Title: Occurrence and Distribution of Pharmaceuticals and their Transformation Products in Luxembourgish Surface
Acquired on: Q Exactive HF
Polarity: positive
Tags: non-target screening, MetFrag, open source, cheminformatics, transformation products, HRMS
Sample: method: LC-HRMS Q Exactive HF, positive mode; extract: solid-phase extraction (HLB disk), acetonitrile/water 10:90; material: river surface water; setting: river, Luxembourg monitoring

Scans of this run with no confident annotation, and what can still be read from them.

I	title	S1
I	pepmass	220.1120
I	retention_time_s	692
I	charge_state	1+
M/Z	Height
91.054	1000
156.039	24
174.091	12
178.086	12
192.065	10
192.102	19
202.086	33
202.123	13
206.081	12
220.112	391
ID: Formula candidates: C16H14N+ 0.86.

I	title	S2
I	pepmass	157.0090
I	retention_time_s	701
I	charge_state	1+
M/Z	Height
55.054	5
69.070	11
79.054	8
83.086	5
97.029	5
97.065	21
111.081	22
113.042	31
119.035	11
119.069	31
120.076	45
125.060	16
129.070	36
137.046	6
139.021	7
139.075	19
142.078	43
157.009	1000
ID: No confident match or formula.

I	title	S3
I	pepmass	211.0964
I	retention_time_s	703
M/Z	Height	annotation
95.086	188	C7H11+ loss of C4H4O4
105.070	239	C8H9+ loss of C3H6O4
109.065	203	C7H9O+ loss of C4H6O3
123.081	355	C8H11O+ loss of C3H4O3
126.092	390
133.065	215	C9H9O+ loss of C2H6O3
137.096	196	C9H13O+ loss of C2H2O3
147.081	223	C10H11O+ loss of CH2O2 + H2O
151.076	486	C9H11O2+ loss of C2H4O2
161.060	323	C10H9O2+ loss of CH6O2
165.091	903	C10H13O2+ loss of CH2O2
165.102	477
179.070	793	C10H11O3+ loss of CH4O
193.086	845	C11H13O3+ loss of H2O
193.097	810
197.066	179
197.081	438	C10H13O4+ loss of CH2
211.096	1000	precursor
ID: Ion C11H15O4+, likely [M+H]+ of C11H14O4; structure open.

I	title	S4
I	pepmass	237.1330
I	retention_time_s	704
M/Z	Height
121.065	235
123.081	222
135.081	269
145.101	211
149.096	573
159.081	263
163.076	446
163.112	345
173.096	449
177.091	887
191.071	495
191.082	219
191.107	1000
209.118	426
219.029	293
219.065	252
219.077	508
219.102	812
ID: Fragments with one fitting formula: 149.096 C10H13O+, 135.081 C9H11O+.

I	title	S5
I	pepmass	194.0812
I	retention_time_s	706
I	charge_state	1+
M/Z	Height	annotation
87.044	95	C4H7O2+ loss of C6H5NO
106.065	461	C7H8N+ loss of C3H4O3
108.045	78	C6H6NO+ loss of C4H6O2
126.066	43
133.065	42	C9H9O+ loss of CH3NO2
136.076	60	C8H10NO+ (*c1ccc(NC(C)=O)cc1)
148.076	1000	C9H10NO+ loss of CH2O2
149.096	27
152.071	62	C8H10NO2+ loss of C2H2O
164.071	26
166.087	195	C9H12NO2+ loss of CO
166.123	43
176.071	101	C10H10NO2+ loss of H2O
176.081	33
176.107	42
177.055	24
177.091	75
194.082	941	precursor
ID: Likely actarit, CC(=O)Nc1ccc(CC(=O)O)cc1 (C10H11NO3, [M+H]+). Class: Benzene and substituted derivatives.
Possible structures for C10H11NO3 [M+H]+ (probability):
actarit, CC(=O)Nc1ccc(CC(=O)O)cc1 0.80
something else 0.20

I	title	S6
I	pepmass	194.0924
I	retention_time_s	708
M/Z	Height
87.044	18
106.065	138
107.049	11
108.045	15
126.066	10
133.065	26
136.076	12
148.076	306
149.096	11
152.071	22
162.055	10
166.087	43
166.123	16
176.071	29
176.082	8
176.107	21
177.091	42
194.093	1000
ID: Ion C9H12N3O2+, likely [M+H]+ of C9H11N3O2; structure open.

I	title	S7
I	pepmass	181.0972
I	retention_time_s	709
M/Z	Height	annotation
93.070	25	C7H9+ loss of C2H4N2O2
107.086	47	C8H11+ loss of CH2N2O2
109.076	21	C6H9N2+ loss of C3H4O2
111.081	13	C7H11O+ loss of C2H2N2O
121.065	31	C8H9O+ loss of CH4N2O
121.101	51
135.081	95
135.092	183	C8H11N2+ loss of CH2O2
135.117	13
139.076	22	C8H11O2+ loss of CH2N2
139.087	20	C7H11N2O+ loss of C2H2O
149.024	204
153.091	25
163.039	119
163.076	45
163.087	284	C9H11N2O+ loss of H2O
163.112	26
181.097	1000	precursor
ID: Best ion formula, uncertain: C9H13N2O2+.

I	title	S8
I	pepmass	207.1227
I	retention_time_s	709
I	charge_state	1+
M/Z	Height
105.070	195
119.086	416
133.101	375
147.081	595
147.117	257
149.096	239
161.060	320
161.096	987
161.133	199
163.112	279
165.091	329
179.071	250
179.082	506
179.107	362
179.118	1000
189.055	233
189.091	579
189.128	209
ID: Best ion formula, uncertain: C9H19O5+. Another ion of the same compound would help confirm this.

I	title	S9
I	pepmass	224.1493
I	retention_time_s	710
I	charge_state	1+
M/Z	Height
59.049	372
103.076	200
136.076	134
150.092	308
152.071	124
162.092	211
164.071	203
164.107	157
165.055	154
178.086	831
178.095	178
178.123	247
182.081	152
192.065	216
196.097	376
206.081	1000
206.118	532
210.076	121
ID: Best ion formula, uncertain: C9H22NO5+. Another ion of the same compound would help confirm this.

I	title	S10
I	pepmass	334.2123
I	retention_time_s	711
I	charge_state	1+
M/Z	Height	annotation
86.060	27
98.060	149	C5H8NO+
98.097	62	C6H12N+
99.100	27
112.076	25
124.076	695	C7H10NO+
138.091	31
164.107	1000	C10H14NO+ loss of C8H14N2O2
173.117	33
209.129	215	C11H17N2O2+ loss of C7H11NO
220.030	38
237.160	28
249.160	162	C14H21N2O2+ loss of C4H7NO
275.092	253
305.919	26
316.115	49
316.155	22
317.119	350
ID: Ion C18H28N3O3+, likely [M+H]+ of C18H27N3O3; structure open.
Possible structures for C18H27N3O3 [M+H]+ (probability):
O=C1CCCN1C=CCC(CCN1CCCC1=O)N1CCCC1=O (in silico) 0.07
O=C1CCCN1C1CC(N2CCCC2=O)CC(N2CCCC2=O)C1 (in silico) 0.03
something else 0.90

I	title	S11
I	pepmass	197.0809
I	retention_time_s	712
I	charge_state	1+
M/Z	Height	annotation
93.070	117	C7H9+ loss of C3H4O4
105.070	202	C8H9+ loss of C2H4O4
107.086	125	C8H11+ loss of C2H2O4
109.065	139	C7H9O+ loss of C3H4O3
113.023	152	C5H5O3+ loss of C5H8O
123.081	140	C8H11O+ loss of C2H2O3
133.065	236	C9H9O+ loss of CH2O2 + H2O
137.060	201	C8H9O2+ loss of C2H4O2
137.071	230
137.096	144
151.076	535	C9H11O2+ loss of CH2O2
151.112	104
179.071	270	C10H11O3+ loss of H2O
179.082	103
179.107	188
179.118	108
180.063	879
197.081	1000	precursor
ID: Ion C10H13O4+, likely [M+H]+ of C10H12O4; structure open.

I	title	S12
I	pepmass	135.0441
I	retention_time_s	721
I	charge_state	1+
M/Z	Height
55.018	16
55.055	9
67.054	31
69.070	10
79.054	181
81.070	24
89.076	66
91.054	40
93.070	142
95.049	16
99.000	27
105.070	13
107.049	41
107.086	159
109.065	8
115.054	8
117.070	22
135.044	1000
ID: The ion is C8H7O2+.

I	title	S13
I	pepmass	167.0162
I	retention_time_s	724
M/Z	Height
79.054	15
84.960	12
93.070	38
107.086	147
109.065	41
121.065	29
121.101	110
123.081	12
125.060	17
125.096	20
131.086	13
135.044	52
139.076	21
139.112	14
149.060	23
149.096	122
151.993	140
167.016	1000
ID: Fragments with one fitting formula: 79.054 C6H7+.

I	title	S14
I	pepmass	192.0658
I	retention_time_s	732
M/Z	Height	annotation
105.034	22
132.045	39
146.060	1000	C9H8NO+ loss of CH2O2
146.096	12
146.105	16
150.092	13
164.071	23
164.107	35
174.055	17
174.092	24
192.066	367	precursor
ID: Likely (2-oxo-2,3-dihydro-1H-indol-3-yl)acetic acid, O=C(O)CC1C(O)=Nc2ccccc21 (C10H9NO3, [M+H]+). Class: Indoles and derivatives.
Possible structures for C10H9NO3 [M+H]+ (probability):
(2-oxo-2,3-dihydro-1H-indol-3-yl)acetic acid, O=C(O)CC1C(O)=Nc2ccccc21 0.75
4-hydroxy-1,2-dihydroquinoline-2-carboxylic acid, O=C(O)C1C=C(O)c2ccccc2N1 0.03
something else 0.22

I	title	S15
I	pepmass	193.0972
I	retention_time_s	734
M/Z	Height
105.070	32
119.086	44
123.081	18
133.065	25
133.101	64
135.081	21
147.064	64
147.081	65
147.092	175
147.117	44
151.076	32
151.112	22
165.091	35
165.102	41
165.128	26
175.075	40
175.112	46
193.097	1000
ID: Ion C10H13N2O2+, likely [M+H]+ of C10H12N2O2; structure open.

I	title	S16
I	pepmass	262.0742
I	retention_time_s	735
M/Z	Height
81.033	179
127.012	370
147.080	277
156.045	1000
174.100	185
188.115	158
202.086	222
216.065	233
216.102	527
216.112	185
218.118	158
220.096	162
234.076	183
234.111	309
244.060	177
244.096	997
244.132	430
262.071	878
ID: Unknown.

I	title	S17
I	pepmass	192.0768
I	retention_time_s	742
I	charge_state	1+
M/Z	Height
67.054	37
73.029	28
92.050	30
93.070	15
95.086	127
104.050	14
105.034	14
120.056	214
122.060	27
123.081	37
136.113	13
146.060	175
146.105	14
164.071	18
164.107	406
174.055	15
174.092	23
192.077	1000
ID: Best ion formula, uncertain: C9H10N3O2+.

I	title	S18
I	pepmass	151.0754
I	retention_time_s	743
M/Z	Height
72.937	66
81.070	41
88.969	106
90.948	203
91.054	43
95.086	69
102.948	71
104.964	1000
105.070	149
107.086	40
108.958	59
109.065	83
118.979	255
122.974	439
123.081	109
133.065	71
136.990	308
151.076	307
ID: Best ion formula, uncertain: C9H11O2+. Some main peaks are unassigned, so the spectrum may be mixed.

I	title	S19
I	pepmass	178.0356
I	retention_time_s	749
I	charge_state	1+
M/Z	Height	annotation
55.054	139	C4H7+ loss of C2H5NOS2
71.990	79	C2H2NS+ loss of C4H10OS
88.022	68	C3H6NS+ loss of C3H6OS
89.042	61	C4H9S+ loss of C2H3NOS
98.060	71	C5H8NO+ loss of CH4S2
114.037	1000	C5H8NS+ loss of CH4OS
118.069	62	C5H12NS+ loss of COS
119.053	143	C5H11OS+ loss of CHNS
120.056	49
132.081	150
132.089	78
136.076	110
146.060	57
150.055	181
150.092	258
150.100	49
160.076	338
164.046	137
ID: [M+H]+ of C6H11NOS2; a weak lead is sulforaphane, C[S+]([O-])CCCCN=C=S or something close to it. Class: Sulfoxides.
Possible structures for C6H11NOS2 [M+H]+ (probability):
sulforaphane, C[S+]([O-])CCCCN=C=S 0.46
something else 0.54

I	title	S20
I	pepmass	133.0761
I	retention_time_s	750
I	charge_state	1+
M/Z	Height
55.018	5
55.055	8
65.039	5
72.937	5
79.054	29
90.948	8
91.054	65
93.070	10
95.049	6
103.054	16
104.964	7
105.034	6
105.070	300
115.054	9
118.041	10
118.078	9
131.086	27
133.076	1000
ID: Ion C8H9N2+, likely [M+H]+ of C8H8N2; structure open.

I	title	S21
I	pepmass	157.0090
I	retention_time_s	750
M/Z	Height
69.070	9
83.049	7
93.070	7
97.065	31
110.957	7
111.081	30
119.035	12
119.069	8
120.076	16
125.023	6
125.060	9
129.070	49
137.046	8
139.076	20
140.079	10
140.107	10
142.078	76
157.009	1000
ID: Not annotated.

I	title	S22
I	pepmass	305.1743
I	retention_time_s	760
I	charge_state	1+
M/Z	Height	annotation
157.101	309	C12H13+ loss of C6H12O4
171.117	335	C13H15+ loss of C5H10O4
189.091	354	C12H13O2+ loss of C6H12O2
199.112	534	C14H15O+ loss of C4H10O3
213.091	307
213.128	665	C15H17O+ loss of C3H8O3
217.086	296	C13H13O3+ loss of C5H12O
217.123	416	C14H17O2+ loss of C4H8O2
227.107	448	C15H15O2+ loss of C3H10O2
231.102	423	C14H15O3+ loss of C4H10O
231.138	359	C15H19O2+ loss of C3H6O2
241.122	912	C16H17O2+ loss of C2H8O2
245.081	317
245.117	676	C15H17O3+ loss of C3H8O
259.095	349
259.132	1000	C16H19O3+ loss of C2H6O
287.104	309
287.128	731
ID: Best ion formula, uncertain: C18H25O4+.

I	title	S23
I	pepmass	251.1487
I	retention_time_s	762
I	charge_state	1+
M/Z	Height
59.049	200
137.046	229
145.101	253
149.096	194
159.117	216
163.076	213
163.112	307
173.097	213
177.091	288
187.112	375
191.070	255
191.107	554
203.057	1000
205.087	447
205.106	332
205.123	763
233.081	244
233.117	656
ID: Neutral losses: C2H6O to 205.106. Fragments with one fitting formula: 59.049 C3H7O+.

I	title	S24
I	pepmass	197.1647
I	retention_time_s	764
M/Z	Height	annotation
61.040	200
81.070	131	C6H9+ loss of C5H12N2O
95.086	62	C7H11+ loss of C4H10N2O
107.086	91	C8H11+ loss of C3H10N2O
109.101	47	C8H13+ loss of C3H8N2O
123.081	64	C8H11O+ loss of C3H10N2
133.101	99	C10H13+ loss of CH8N2O
135.117	121	C10H15+ loss of CH6N2O
137.060	58
137.096	119	C9H13O+ loss of C2H8N2
137.133	1000	C10H17+ loss of CH4N2O
151.075	75
151.112	102	C10H15O+ loss of CH6N2
161.096	89
179.071	55
179.107	385
180.063	321
197.165	938	precursor
ID: Best ion formula, uncertain: C11H21N2O+.
Possible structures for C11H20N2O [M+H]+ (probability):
(1,7,7-trimethyl-2-bicyclo[2.2.1]heptanyl)urea, CC1(C)C2CCC1(C)C(NC(N)=O)C2 0.08
(1,3,3-trimethyl-2-bicyclo[2.2.1]heptanyl)urea, CC12CCC(C1)C(C)(C)C2NC(N)=O 0.08
CN(N=O)C1(C)C2CCC(C2)C1(C)C 0.04
something else 0.80

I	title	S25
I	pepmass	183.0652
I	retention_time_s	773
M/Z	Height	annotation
81.070	27	C6H9+ loss of C3H2O4
95.049	25	C6H7O+ loss of C3H4O3
95.086	61	C7H11+ loss of C2O4
99.044	35	C5H7O2+ loss of C4H4O2
109.065	96	C7H9O+ loss of C2H2O3
109.101	58
119.086	45
123.081	195
137.060	114	C8H9O2+ loss of CH2O2
137.096	214
151.021	37
151.039	157	C8H7O3+ loss of CH4O
155.070	36	C8H11O3+ loss of CO
155.085	29
165.091	125
169.050	46	C8H9O4+ loss of CH2
169.086	32
183.065	1000	precursor
ID: Ion C9H11O4+, likely [M+H]+ of C9H10O4; structure open.
